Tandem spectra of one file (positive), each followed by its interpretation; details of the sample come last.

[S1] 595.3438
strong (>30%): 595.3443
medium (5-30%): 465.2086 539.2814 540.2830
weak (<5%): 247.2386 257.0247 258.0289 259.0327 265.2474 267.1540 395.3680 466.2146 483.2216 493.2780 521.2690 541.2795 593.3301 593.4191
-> Neutral losses: C4H8 to 539.2814. No formula scored well. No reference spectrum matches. Observed at 9.1 min.

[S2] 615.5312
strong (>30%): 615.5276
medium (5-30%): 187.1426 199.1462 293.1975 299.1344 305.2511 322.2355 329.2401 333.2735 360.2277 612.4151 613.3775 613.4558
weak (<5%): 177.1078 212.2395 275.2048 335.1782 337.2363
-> Ion formula probably C38H72NaO4+. This ion alone may not settle the call. Observed at 9.5 min.

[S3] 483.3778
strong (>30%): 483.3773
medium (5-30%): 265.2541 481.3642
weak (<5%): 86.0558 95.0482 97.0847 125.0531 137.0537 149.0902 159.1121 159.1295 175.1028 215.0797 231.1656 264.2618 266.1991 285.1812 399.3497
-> Ion formula probably C30H52NaO3+. A better scan would help confirm this. Observed at 9.6 min.

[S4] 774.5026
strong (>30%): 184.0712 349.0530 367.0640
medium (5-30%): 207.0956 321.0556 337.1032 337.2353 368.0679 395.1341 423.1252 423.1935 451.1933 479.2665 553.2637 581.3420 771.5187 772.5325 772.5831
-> Ion formula probably C44H73NO8P+. Observed at 9.9 min.

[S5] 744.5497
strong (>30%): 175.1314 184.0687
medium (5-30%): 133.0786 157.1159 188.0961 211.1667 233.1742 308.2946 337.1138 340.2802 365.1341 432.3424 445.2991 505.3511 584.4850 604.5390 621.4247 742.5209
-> Ion formula probably C41H79NO8P+. Observed at 9.4 min.

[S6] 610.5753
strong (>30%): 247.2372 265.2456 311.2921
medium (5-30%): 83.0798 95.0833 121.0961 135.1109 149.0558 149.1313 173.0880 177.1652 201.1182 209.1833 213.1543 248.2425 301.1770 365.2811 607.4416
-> Ion formula probably C38H76NO4+. Some main peaks are unassigned, so the spectrum may be mixed. Observed at 9.4 min.

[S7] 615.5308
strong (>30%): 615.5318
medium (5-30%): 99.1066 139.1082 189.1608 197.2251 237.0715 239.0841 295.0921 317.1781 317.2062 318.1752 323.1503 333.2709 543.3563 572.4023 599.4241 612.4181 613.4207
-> Ion formula probably C38H72NaO4+. This ion alone may not settle the call. Observed at 9.1 min.

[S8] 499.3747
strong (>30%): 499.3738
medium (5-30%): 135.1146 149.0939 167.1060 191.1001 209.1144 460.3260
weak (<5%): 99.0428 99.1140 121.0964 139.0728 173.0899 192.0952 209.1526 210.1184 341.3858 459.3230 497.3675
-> Ion formula probably C30H52NaO4+. Observed at 9.4 min.

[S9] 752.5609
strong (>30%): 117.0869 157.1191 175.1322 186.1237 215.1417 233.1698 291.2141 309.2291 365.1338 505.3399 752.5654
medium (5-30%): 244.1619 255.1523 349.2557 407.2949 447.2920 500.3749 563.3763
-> Ion formula probably C43H79NO7P+. A better scan would help confirm this. Observed at 9.3 min.

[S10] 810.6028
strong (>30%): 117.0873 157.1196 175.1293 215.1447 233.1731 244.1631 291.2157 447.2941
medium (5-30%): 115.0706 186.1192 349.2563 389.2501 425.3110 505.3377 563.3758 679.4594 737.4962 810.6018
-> Ion formula probably C46H85NO8P+. A better scan would help confirm this. Observed at 9.8 min.

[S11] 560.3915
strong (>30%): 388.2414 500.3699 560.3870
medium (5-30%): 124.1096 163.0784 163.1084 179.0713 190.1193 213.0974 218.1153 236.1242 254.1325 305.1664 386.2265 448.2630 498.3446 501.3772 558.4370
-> Ion formula probably C31H55NNaO6+. A better scan would help confirm this. Observed at 9.6 min.

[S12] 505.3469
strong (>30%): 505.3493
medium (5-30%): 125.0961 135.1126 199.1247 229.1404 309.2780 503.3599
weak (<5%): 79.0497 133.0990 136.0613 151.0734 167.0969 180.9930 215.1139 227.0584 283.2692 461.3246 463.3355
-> Ion formula probably C28H50NaO6+. A better scan would help confirm this. Observed at 9.4 min.

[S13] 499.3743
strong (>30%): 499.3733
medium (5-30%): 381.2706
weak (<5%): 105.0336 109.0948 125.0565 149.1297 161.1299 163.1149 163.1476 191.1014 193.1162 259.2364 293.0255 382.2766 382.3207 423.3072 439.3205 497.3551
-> Ion formula probably C30H52NaO4+. A better scan would help confirm this. Observed at 9.2 min.

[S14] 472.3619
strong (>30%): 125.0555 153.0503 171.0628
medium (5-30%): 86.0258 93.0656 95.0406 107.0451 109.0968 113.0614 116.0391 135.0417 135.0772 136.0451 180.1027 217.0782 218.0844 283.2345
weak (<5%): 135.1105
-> Composition C26H50NO6+; not identified further. A better scan would help confirm this. Some main peaks are unassigned, so the spectrum may be mixed. Observed at 9.6 min.

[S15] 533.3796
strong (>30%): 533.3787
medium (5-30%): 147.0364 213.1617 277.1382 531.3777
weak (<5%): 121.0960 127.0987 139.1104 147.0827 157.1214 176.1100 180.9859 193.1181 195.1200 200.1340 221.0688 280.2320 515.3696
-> Ion formula probably C30H54NaO6+. This ion alone may not settle the call. Observed at 9.9 min.

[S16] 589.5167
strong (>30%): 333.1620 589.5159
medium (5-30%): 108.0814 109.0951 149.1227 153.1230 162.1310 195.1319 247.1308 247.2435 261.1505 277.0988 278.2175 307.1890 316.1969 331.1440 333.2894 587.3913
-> Ion formula probably C36H70NaO4+. This ion alone may not settle the call. Observed at 9.8 min.

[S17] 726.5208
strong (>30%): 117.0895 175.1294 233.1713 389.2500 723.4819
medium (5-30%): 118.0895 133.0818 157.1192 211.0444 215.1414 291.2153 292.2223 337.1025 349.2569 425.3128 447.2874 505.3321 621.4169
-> No formula scored well. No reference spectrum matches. Observed at 9.1 min.

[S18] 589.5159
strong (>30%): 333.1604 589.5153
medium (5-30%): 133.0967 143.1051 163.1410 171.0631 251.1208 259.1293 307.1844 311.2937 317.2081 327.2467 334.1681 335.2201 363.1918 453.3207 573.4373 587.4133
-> Ion formula probably C36H70NaO4+. This ion alone may not settle the call. Observed at 9.8 min.

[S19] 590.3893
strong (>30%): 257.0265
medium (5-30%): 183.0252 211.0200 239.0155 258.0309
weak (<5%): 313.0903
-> Ion formula probably C30H56NO10+. Observed at 9.1 min.

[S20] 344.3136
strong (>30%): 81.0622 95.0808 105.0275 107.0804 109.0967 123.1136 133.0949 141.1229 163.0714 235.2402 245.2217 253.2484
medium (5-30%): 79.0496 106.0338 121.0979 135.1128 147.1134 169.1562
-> Ion formula probably C20H42NO3+. A better scan would help confirm this. Some main peaks are unassigned, so the spectrum may be mixed. Observed at 9.0 min.

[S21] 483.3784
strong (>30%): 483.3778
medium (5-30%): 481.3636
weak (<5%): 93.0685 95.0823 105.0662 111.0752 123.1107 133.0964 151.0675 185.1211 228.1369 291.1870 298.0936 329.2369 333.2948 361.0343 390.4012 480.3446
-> Ion formula probably C30H52NaO3+. A better scan would help confirm this. Observed at 9.6 min.

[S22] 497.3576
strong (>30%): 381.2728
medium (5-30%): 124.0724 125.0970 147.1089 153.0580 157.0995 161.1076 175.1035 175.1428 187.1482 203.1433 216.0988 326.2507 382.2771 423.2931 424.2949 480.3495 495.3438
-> Ion formula probably C30H50NaO4+. A better scan would help confirm this. Observed at 9.0 min.

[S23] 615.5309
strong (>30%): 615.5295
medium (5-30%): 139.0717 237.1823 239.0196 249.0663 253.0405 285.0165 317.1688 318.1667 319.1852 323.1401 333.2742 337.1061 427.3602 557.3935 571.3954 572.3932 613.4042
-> Composition C38H72NaO4+; not identified further. This ion alone may not settle the call. Observed at 9.1 min.

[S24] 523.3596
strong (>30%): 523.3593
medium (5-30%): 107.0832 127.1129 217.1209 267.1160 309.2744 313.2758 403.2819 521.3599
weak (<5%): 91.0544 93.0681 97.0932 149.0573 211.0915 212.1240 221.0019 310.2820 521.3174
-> Ion formula probably C28H52NaO7+. A better scan would help confirm this. Observed at 9.0 min.

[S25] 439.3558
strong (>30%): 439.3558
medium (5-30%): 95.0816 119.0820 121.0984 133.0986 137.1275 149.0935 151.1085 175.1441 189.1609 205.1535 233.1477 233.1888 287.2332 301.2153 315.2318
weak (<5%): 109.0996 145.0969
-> Composition C30H47O2+; not identified further. Observed at 9.6 min.

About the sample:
Organism: Homo sapiens
Instrument: maXis
Study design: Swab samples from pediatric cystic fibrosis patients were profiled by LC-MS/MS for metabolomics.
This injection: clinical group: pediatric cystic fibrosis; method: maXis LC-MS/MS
Project: Pediatric CF samples
